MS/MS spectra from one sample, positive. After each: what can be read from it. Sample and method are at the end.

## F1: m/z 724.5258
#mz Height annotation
184.073 100 C5H15NO4P+
361.273 87 C23H37O3+
67.055 52 C5H7+
86.097 43 C5H12N+
91.055 43 C7H7+
81.070 38 C6H9+
364.261 35 C18H39NO4P+
93.070 32 C7H9+
79.055 31 C6H7+
95.086 29 C7H11+
105.070 26 C8H9+
69.070 21 C5H9+
185.077 21
362.276 19
Result: Tentative composition C41H75NO7P+. Class: Glycerophospholipids. (p = 0.69). Retention time: 3.9 min.

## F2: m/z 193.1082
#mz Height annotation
135.044 100
136.087 66 C7H10N3+ (loss of C2H3NO)
110.072 58 C5H8N3+ (loss of C4H5NO)
151.098 46 C7H11N4+ (loss of C2H2O)
112.087 37 C5H10N3+ (loss of C4H3NO)
58.066 32 C3H8N+
111.092 32 C6H11N2+ (loss of C3H2N2O)
109.076 27 C6H9N2+ (loss of C3H4N2O)
81.045 27 C4H5N2+
124.087 26 C6H10N3+ (loss of C3H3NO)
56.050 24 C3H6N+
134.071 23 C7H8N3+ (loss of C2H5NO)
95.061 23 C5H7N2+ (loss of C4H6N2O)
150.103 22 C8H12N3+ (loss of HNCO)
Result: Tentative composition C9H13N4O+. This ion alone may not settle the call. (p = 0.83). Retention time: 4.1 min.

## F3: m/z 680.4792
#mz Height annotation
327.078 100 C18H16O4P+
495.265 91 C30H40O4P+
439.203 88 C26H32O4P+
607.391 68 C38H56O4P+ (loss of C4H11N)
57.071 65 C4H9+
383.140 63
663.454 52 C42H64O4P+ (loss of NH3)
184.073 29
440.207 28
608.395 24
551.327 23
496.268 15
664.457 12
85.077 10
Result: [M+NH4]+ of C42H63O4P, probably Tris(2,4-di-tert-butylphenyl)phosphate, CC(C)(C)c1ccc(OP(=O)(Oc2ccc(C(C)(C)C)cc2C(C)(C)C)Oc2ccc(C(C)(C)C)cc2C(C)(C)C)c(C(C)(C)C)c1. Class: Organic phosphoric acids and derivatives. (p = 0.72). Retention time: 5.3 min.
Candidates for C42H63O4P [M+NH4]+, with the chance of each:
Tris(2,4-di-tert-butylphenyl)phosphate, CC(C)(C)c1ccc(OP(=O)(Oc2ccc(C(C)(C)C)cc2C(C)(C)C)Oc2ccc(C(C)(C)C)cc2C(C)(C)C)c(C(C)(C)C)c1 (0.72)
not listed (0.28)

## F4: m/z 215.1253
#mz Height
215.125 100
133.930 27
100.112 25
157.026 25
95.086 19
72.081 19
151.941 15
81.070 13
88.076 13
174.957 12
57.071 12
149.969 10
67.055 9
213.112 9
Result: Fragments with one fitting formula: 72.081 C4H10N+, 57.071 C4H9+. Retention time: 5.6 min.

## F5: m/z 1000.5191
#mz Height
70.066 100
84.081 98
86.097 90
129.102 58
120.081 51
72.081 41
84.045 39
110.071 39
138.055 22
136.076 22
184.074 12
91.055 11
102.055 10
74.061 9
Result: Fragments with one fitting formula: 120.081 C8H10N+, 110.071 C5H8N3+, 102.055 C4H8NO2+, 91.055 C7H7+, 86.097 C5H12N+, 84.081 C5H10N+, 84.045 C4H6NO+, 74.061 C3H8NO+, 72.081 C4H10N+, 70.066 C4H8N+. Possible markers: 120.081 (phenylalanine immonium), 110.071 (histidine immonium), 84.081 (lysine or pipecolate immonium). Retention time: 5.9 min.

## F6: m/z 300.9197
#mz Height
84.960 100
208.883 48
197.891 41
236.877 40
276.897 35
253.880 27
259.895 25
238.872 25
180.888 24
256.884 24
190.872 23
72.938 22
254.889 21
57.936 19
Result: Likely inorganic or metal-containing ion. (p = 0.80). Retention time: 5.9 min.

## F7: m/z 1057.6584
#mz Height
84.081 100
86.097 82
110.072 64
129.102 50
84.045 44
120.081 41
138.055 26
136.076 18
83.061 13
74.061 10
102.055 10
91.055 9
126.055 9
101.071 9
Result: Fragments with one fitting formula: 120.081 C8H10N+, 110.072 C5H8N3+, 102.055 C4H8NO2+, 101.071 C4H9N2O+, 91.055 C7H7+, 86.097 C5H12N+, 84.081 C5H10N+, 84.045 C4H6NO+, 83.061 C4H7N2+, 74.061 C3H8NO+. Possible markers: 120.081 (phenylalanine immonium), 110.072 (histidine immonium), 84.081 (lysine or pipecolate immonium). Retention time: 5.9 min.

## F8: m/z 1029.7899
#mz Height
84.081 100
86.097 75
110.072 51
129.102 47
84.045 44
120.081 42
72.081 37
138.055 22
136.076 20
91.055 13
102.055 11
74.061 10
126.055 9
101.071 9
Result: Fragments with one fitting formula: 120.081 C8H10N+, 110.072 C5H8N3+, 102.055 C4H8NO2+, 101.071 C4H9N2O+, 91.055 C7H7+, 86.097 C5H12N+, 84.081 C5H10N+, 84.045 C4H6NO+, 74.061 C3H8NO+, 72.081 C4H10N+. Possible markers: 120.081 (phenylalanine immonium), 110.072 (histidine immonium), 84.081 (lysine or pipecolate immonium). Retention time: 6.0 min.

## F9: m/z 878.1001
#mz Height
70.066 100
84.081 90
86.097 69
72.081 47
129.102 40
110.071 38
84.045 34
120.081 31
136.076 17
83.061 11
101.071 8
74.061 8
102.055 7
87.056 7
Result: Fragments with one fitting formula: 120.081 C8H10N+, 110.071 C5H8N3+, 102.055 C4H8NO2+, 101.071 C4H9N2O+, 87.056 C3H7N2O+, 86.097 C5H12N+, 84.081 C5H10N+, 84.045 C4H6NO+, 83.061 C4H7N2+, 74.061 C3H8NO+, 72.081 C4H10N+, 70.066 C4H8N+. Possible markers: 120.081 (phenylalanine immonium), 110.071 (histidine immonium), 84.081 (lysine or pipecolate immonium). Retention time: 6.1 min.

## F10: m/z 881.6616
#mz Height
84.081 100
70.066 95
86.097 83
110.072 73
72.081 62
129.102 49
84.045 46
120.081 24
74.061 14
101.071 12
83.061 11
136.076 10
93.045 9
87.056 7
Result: Fragments with one fitting formula: 120.081 C8H10N+, 110.072 C5H8N3+, 101.071 C4H9N2O+, 93.045 C5H5N2+, 87.056 C3H7N2O+, 86.097 C5H12N+, 84.081 C5H10N+, 84.045 C4H6NO+, 83.061 C4H7N2+, 74.061 C3H8NO+, 72.081 C4H10N+, 70.066 C4H8N+. Possible markers: 120.081 (phenylalanine immonium), 110.072 (histidine immonium), 86.097 (leucine or isoleucine immonium). Retention time: 6.1 min.

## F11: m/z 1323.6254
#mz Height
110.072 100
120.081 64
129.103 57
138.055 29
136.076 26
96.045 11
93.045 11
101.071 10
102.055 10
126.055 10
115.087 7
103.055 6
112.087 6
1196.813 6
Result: Fragments with one fitting formula: 120.081 C8H10N+, 115.087 C5H11N2O+, 112.087 C5H10N3+, 110.072 C5H8N3+, 103.055 C8H7+, 102.055 C4H8NO2+, 101.071 C4H9N2O+, 96.045 C5H6NO+, 93.045 C5H5N2+. Possible markers: 120.081 (phenylalanine immonium), 110.072 (histidine immonium). Retention time: 6.1 min.

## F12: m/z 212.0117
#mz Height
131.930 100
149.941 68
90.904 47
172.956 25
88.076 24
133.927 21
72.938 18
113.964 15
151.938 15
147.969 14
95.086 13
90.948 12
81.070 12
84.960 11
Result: Likely inorganic or metal-containing ion. (p = 0.80). Retention time: 6.3 min.

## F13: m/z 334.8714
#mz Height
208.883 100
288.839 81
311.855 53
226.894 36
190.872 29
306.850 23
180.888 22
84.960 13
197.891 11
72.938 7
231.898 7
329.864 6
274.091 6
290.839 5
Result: Likely inorganic or metal-containing ion. (p = 0.80). Retention time: 6.8 min.

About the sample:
Source: Mus musculus
MS platform: Q Exactive
Sample: method: C8 column, positive mode, Q Exactive; material: heart slices; extract: methanol-water (1:1); latitude and longitude as deposited: 35.19 N, 97.44 W
Study: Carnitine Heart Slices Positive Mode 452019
